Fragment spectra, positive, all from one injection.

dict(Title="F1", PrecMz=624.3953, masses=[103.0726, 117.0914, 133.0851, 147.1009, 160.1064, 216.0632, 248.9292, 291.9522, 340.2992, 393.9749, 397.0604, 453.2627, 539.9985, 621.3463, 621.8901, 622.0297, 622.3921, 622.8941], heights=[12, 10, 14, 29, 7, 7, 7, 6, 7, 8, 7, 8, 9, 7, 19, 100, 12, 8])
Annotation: Fragments with one fitting formula: 160.1064 C6H14N3O2+. RT = 4.6 min

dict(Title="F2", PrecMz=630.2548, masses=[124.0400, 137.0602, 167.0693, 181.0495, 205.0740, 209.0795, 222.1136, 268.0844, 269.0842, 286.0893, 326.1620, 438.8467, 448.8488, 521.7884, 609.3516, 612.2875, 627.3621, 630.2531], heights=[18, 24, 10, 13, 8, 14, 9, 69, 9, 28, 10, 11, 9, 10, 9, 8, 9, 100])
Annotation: Tentative formulas, best first: C32H40NO12+ (67% of fragment height). RT = 3.3 min

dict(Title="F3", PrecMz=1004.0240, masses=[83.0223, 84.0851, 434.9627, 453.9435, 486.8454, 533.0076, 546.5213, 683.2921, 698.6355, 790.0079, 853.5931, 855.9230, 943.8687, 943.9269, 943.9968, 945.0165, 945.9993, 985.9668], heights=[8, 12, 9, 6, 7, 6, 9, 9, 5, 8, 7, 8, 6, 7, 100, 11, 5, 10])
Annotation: Neutral losses: C2H4O2 to 943.9968. Fragments with one fitting formula: 83.0223 C3H3N2O+. RT = 1.1 min

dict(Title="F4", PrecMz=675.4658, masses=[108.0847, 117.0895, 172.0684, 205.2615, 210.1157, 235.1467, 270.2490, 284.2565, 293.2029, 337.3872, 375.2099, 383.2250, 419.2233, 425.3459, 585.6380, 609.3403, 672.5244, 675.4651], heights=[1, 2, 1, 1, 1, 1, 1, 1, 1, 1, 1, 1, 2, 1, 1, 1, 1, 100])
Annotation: Best ion formula, uncertain: C34H68NaO11+. This ion alone may not settle the call. RT = 7.5 min

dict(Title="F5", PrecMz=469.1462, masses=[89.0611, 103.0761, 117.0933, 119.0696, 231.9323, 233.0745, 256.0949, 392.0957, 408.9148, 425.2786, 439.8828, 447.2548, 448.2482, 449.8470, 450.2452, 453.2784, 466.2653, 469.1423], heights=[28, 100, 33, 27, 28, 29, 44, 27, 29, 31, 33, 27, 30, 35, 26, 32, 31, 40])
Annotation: Fragments with one fitting formula: 119.0696 C5H11O3+, 89.0611 C4H9O2+. RT = 4.6 min

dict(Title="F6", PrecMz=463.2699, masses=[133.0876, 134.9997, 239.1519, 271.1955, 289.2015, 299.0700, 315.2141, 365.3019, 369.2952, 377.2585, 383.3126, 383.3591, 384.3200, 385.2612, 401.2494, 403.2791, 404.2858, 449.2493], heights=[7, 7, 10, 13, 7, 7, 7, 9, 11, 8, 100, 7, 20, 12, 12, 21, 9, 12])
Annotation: Best ion formula, uncertain: C21H44NaO7S+. Estimated probability 0.58. RT = 7.0 min.
Candidates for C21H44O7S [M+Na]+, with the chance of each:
- 2-[2-(2-pentadecoxyethoxy)ethoxy]ethyl hydrogen sulfate, CCCCCCCCCCCCCCCOCCOCCOCCOS(=O)(=O)O 0.38
- none of these 0.62
Assigned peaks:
- 133.0876: C6H13O3+
- 239.1519: C10H23O6+
- 365.3019: C21H42NaO3+ (loss of H2O4S)
- 369.2952: C20H42NaO4+ (loss of CH2O3S)
- 383.3126: C21H44NaO4+ (loss of SO3)
- 401.2494: C19H38NaO7+ (loss of C2H6S)

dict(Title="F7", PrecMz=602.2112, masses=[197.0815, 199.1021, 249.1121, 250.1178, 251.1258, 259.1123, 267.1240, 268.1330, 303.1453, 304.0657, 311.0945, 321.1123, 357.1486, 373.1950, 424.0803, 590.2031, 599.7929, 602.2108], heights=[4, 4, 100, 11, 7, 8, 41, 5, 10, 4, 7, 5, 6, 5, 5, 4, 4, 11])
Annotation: Tentative formulas, best first: C26H36NO15+ (86% of fragment height). RT = 2.7 min

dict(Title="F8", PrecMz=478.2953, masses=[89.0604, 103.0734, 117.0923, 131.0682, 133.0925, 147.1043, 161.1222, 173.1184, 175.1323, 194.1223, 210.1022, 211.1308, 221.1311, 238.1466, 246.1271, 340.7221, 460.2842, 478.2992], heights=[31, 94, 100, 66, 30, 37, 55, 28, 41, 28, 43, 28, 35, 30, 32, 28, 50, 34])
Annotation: Neutral losses: H2O to 460.2842. Fragments with one fitting formula: 89.0604 C4H9O2+. RT = 5.7 min

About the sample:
Organism or sample type: Homo sapiens
Instrument: maXis
Material: facial skin swab
Clinical group: healthy
Method: C18 reverse phase, ESI positive, maXis
Extract: ethanol-water 1:1
Data set: Shiseido skin samples
